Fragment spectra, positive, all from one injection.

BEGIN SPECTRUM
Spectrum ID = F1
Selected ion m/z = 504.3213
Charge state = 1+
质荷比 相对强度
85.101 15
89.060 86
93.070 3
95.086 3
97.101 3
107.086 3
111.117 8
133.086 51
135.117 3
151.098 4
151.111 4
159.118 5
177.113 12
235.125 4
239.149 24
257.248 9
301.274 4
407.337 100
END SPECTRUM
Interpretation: Likely C12-alkyl-5-ethoxy-sulfate, CCCCCCCCCCCCOCCOCCOCCOCCOCCOS(=O)(=O)O or a close isomer (C22H46O9S, [M+NH4]+). Estimated probability 0.73. tR 11.6 min.
Structure candidates for C22H46O9S [M+NH4]+, most likely first: C12-alkyl-5-ethoxy-sulfate, CCCCCCCCCCCCOCCOCCOCCOCCOCCOS(=O)(=O)O, p=73% | not listed, p=27%
Peak assignments: m/z 85.101 C6H13+ | m/z 89.060 C4H9O2+ | m/z 111.117 C8H15+ | m/z 133.086 C6H13O3+ | m/z 151.098 C6H15O4+ | m/z 159.118 C12H15+ | m/z 177.113 C8H17O4+ | m/z 239.149 C10H23O6+ | m/z 257.248 C16H33O2+ | m/z 301.274 C18H37O3+ | m/z 407.337 C22H47O6+ (loss of H3NO3S)

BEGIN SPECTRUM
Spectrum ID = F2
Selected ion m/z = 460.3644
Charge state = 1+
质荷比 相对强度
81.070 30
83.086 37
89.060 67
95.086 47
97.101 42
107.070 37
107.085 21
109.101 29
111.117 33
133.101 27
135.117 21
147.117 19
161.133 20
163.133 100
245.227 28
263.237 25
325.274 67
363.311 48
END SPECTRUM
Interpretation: C25H50NO6+; most likely C25H46O6 as [M+NH4]+. No structure assigned. A better scan would help confirm this. Estimated probability 0.80. tR 11.6 min.
Peak assignments: m/z 81.070 C6H9+ | m/z 83.086 C6H11+ | m/z 95.086 C7H11+ | m/z 97.101 C7H13+ | m/z 107.070 C4H11O3+ | m/z 107.085 C8H11+ | m/z 109.101 C8H13+ | m/z 111.117 C8H15+ | m/z 133.101 C10H13+ | m/z 135.117 C10H15+ | m/z 147.117 C11H15+ | m/z 161.133 C12H17+ | m/z 163.133 C8H19O3+ | m/z 245.227 C18H29+ | m/z 325.274 C20H37O3+ (loss of C5H13NO3) | m/z 363.311 C20H43O5+ (loss of C5H7NO)

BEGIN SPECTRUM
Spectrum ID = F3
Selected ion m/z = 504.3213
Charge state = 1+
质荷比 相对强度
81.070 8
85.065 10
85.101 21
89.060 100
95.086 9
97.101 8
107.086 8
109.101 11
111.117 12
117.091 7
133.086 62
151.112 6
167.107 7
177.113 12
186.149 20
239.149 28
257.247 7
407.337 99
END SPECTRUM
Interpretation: Likely C12-alkyl-5-ethoxy-sulfate, CCCCCCCCCCCCOCCOCCOCCOCCOCCOS(=O)(=O)O or a close isomer (C22H46O9S, [M+NH4]+). Likely class: Organic sulfuric acids and derivatives. Estimated probability 0.71. tR 11.7 min.
Structure candidates for C22H46O9S [M+NH4]+, most likely first: C12-alkyl-5-ethoxy-sulfate, CCCCCCCCCCCCOCCOCCOCCOCCOCCOS(=O)(=O)O, p=71% | not listed, p=29%
Peak assignments: m/z 81.070 C6H9+ | m/z 85.065 C5H9O+ | m/z 85.101 C6H13+ | m/z 89.060 C4H9O2+ | m/z 95.086 C7H11+ | m/z 97.101 C7H13+ | m/z 107.086 C8H11+ | m/z 109.101 C8H13+ | m/z 111.117 C8H15+ | m/z 117.091 C6H13O2+ | m/z 133.086 C6H13O3+ | m/z 151.112 C10H15O+ | m/z 167.107 C10H15O2+ | m/z 177.113 C8H17O4+ | m/z 186.149 C10H20NO2+ | m/z 239.149 C10H23O6+ | m/z 257.247 C16H33O2+ | m/z 407.337 C22H47O6+ (loss of H3NO3S)

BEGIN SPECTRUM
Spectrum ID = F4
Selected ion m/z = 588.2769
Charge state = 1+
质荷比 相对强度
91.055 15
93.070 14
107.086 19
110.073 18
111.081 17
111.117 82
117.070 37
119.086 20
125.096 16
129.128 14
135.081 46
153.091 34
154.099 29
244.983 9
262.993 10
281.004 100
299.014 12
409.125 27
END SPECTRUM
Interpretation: Fragments with one fitting formula: 153.091 C9H13O2+, 135.081 C9H11O+, 129.128 C8H17O+, 125.096 C8H13O+, 119.086 C9H11+, 117.070 C9H9+, 111.117 C8H15+, 111.081 C7H11O+, 107.086 C8H11+, 93.070 C7H9+, 91.055 C7H7+. tR 11.7 min.

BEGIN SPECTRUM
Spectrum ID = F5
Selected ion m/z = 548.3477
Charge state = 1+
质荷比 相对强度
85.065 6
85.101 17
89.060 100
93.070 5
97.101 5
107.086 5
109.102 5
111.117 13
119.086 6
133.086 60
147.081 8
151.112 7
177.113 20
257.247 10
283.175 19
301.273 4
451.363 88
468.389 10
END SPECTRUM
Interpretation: Tentatively CCCCCCCCCCCCOCCOCCOCCOCCOCCOCCOS(=O)(=O)O or a related isomer (C24H50O10S, [M+NH4]+). Estimated probability 0.68. tR 11.7 min.
Structure candidates for C24H50O10S [M+NH4]+, most likely first: CCCCCCCCCCCCOCCOCCOCCOCCOCCOCCOS(=O)(=O)O, p=68% | not listed, p=32%
Peak assignments: m/z 85.065 C5H9O+ | m/z 85.101 C6H13+ | m/z 89.060 C4H9O2+ | m/z 93.070 C7H9+ | m/z 97.101 C7H13+ | m/z 107.086 C8H11+ | m/z 109.102 C8H13+ | m/z 111.117 C8H15+ | m/z 119.086 C9H11+ | m/z 133.086 C6H13O3+ | m/z 147.081 C10H11O+ | m/z 151.112 C10H15O+ | m/z 177.113 C8H17O4+ | m/z 283.175 C12H27O7+ | m/z 451.363 C24H51O7+ (loss of H3NO3S)

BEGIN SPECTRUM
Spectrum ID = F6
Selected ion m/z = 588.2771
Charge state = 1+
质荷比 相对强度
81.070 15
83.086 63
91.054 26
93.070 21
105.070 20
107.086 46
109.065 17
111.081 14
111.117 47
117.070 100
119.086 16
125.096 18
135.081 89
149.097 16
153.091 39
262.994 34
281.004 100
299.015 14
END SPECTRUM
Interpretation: Fragments with one fitting formula: 153.091 C9H13O2+, 135.081 C9H11O+, 125.096 C8H13O+, 119.086 C9H11+, 117.070 C9H9+, 111.117 C8H15+, 111.081 C7H11O+, 109.065 C7H9O+, 107.086 C8H11+, 105.070 C8H9+, 93.070 C7H9+, 91.054 C7H7+, 83.086 C6H11+, 81.070 C6H9+. Commonly read as 91.054 (benzyl or tropylium), though other structures fit. Ranked ion formulas (unconfirmed): C26H42N3O12+ (score 0.22, explains 93%). tR 11.8 min.

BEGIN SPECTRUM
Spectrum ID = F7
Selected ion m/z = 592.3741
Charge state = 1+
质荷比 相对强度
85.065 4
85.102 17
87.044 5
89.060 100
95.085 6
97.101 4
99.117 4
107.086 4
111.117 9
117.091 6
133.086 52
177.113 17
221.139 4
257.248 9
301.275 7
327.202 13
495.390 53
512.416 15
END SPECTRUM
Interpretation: Tentatively CCCCCCCCCCCCOCCOCCOCCOCCOCCOCCOCCOS(=O)(=O)O or a related isomer (C26H54O11S, [M+NH4]+). Likely class: Organic sulfuric acids and derivatives. Estimated probability 0.56. tR 11.8 min.
Structure candidates for C26H54O11S [M+NH4]+, most likely first: CCCCCCCCCCCCOCCOCCOCCOCCOCCOCCOCCOS(=O)(=O)O, p=56% | not listed, p=44%
Peak assignments: m/z 85.065 C5H9O+ | m/z 85.102 C6H13+ | m/z 87.044 C4H7O2+ | m/z 89.060 C4H9O2+ | m/z 95.085 C7H11+ | m/z 97.101 C7H13+ | m/z 111.117 C8H15+ | m/z 117.091 C6H13O2+ | m/z 133.086 C6H13O3+ | m/z 177.113 C8H17O4+ | m/z 221.139 C10H21O5+ | m/z 257.248 C16H33O2+ | m/z 301.275 C18H37O3+ | m/z 327.202 C14H31O8+ | m/z 495.390 C26H55O8+ (loss of H3NO3S)

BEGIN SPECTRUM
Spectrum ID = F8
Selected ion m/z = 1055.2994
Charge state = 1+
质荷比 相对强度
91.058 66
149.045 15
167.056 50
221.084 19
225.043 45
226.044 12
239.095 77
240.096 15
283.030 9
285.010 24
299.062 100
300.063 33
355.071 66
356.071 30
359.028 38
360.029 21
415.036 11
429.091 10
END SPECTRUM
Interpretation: Reads as siloxane background ion. Estimated probability 0.95. tR 11.9 min.

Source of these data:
Source given for the study: environmental samples
Acquired on: Q Exactive
Preparation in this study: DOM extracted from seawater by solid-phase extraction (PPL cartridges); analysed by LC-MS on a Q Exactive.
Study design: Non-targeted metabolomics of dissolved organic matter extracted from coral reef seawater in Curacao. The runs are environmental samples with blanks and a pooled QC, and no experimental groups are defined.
Setting: coral reef
Extract: solid-phase extraction (PPL)
Method: Q Exactive LC-MS
Material: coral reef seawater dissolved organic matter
Title: DOM - Curacao Coral Reef
